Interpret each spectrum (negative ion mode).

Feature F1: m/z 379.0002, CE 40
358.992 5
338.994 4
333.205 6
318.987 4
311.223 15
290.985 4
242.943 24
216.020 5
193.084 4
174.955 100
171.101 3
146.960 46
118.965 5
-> Likely inorganic or metal-containing ion. Confidence 0.80. The spectrum may be mixed. Eluted at 7.0 min.

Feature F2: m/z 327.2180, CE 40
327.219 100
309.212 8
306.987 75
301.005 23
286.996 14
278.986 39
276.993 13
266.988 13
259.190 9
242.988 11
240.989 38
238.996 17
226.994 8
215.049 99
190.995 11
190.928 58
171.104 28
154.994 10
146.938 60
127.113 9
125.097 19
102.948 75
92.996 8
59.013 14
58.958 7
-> Tentative composition C18H31O5-. This ion alone may not settle the call. Some main peaks are unassigned, so the spectrum may be mixed. The spectrum may be mixed. Eluted at 7.0 min.

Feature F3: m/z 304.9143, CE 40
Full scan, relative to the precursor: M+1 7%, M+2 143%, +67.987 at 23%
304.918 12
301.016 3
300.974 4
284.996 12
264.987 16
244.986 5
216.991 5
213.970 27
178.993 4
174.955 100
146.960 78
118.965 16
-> Likely inorganic or metal-containing ion. Confidence 0.80. Eluted at 7.0 min.

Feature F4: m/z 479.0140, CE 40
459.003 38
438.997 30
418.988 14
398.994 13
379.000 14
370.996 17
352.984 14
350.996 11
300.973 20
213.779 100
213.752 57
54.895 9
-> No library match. No confident formula. Neutral losses: HF to 459.003. The spectrum may be mixed. Eluted at 7.0 min.

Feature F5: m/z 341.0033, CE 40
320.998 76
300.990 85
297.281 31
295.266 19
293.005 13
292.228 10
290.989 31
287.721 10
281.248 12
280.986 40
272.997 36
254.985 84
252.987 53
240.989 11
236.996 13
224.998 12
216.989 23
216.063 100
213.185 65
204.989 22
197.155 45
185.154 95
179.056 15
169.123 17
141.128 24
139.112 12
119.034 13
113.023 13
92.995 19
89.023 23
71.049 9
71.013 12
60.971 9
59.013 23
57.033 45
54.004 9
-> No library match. No confident formula. The spectrum may be mixed. Eluted at 7.0 min.

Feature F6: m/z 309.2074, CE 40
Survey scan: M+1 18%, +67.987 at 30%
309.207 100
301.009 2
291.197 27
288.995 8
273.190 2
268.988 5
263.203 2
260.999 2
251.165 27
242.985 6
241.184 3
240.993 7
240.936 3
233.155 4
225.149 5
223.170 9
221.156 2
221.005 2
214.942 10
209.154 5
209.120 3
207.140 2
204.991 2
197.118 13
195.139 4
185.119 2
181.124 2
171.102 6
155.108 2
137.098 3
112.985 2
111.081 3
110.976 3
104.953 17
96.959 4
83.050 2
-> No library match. No confident formula. Eluted at 7.0 min.

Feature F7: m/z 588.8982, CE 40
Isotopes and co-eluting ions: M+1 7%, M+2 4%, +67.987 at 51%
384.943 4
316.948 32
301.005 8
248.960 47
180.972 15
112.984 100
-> Likely inorganic or metal-containing ion. Confidence 0.80. Eluted at 7.0 min.

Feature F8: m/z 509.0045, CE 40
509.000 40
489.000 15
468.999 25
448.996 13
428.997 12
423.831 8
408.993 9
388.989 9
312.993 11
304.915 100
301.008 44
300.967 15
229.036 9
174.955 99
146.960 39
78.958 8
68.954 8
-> Likely inorganic or metal-containing ion. Confidence 0.80. The spectrum may be mixed. Eluted at 7.0 min.

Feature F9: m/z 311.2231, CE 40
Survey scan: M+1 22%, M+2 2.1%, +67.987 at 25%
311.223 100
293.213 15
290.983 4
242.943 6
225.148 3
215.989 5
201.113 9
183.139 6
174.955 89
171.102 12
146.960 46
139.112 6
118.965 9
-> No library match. No confident formula. Eluted at 7.0 min.

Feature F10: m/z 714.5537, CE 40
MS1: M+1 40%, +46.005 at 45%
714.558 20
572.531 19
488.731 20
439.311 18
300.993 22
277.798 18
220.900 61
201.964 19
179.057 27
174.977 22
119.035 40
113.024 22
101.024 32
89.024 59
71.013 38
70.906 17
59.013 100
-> Likely the lipid HexCer 34:1;O3 (C40H77NO9, [M-H]-). Confidence 0.84. Eluted at 7.0 min.
Peak formulas, by exact mass: 59.013 C2H3O2- | 71.013 C3H3O2- | 89.024 C3H5O3- | 101.024 C4H5O3- | 113.024 C5H5O3- | 119.035 C4H7O4- | 179.057 C9H9NO3-•

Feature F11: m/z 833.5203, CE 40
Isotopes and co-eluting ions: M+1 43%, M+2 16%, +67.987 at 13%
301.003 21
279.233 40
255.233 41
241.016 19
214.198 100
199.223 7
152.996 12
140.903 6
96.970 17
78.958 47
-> Composition C43H78O13P-; not identified further. This scan alone may not settle the call. Eluted at 7.0 min.

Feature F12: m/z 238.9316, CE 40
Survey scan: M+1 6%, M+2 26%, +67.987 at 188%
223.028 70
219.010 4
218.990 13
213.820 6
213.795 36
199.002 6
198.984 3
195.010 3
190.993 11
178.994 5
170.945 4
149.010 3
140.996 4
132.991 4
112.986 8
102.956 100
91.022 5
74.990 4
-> Likely salt cluster ion: C3H3O6ClNa3-. Confidence 0.93. Eluted at 7.0 min.

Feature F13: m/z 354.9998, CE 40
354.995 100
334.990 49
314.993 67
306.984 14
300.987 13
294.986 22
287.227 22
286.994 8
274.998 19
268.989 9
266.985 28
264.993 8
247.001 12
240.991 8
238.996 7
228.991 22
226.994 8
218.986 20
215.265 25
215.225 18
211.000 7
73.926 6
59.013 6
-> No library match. No confident formula. Neutral losses: HF to 334.990. The spectrum may be mixed. Eluted at 7.0 min.

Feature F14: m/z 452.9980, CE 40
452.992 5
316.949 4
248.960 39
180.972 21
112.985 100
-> Likely inorganic or metal-containing ion. Confidence 0.80. The spectrum may be mixed. Eluted at 7.0 min.

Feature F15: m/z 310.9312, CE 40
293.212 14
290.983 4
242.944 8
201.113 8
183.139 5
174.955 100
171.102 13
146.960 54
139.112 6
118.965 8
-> Likely inorganic or metal-containing ion. This scan alone may not settle the call. Confidence 0.78. The spectrum may be mixed. Eluted at 7.0 min.

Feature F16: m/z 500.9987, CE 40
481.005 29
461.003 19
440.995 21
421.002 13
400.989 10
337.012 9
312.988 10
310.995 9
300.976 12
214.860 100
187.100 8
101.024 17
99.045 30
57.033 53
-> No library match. No confident formula. The spectrum may be mixed. Eluted at 6.9 min.

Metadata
Organism: Triticum aestivum
MS platform: Thermo Q Exactive HF-X Orbitrap
Extract: 80% methanol
Method: negative polarity, C18
Material: grain
Strain: Zhengmai 7698
This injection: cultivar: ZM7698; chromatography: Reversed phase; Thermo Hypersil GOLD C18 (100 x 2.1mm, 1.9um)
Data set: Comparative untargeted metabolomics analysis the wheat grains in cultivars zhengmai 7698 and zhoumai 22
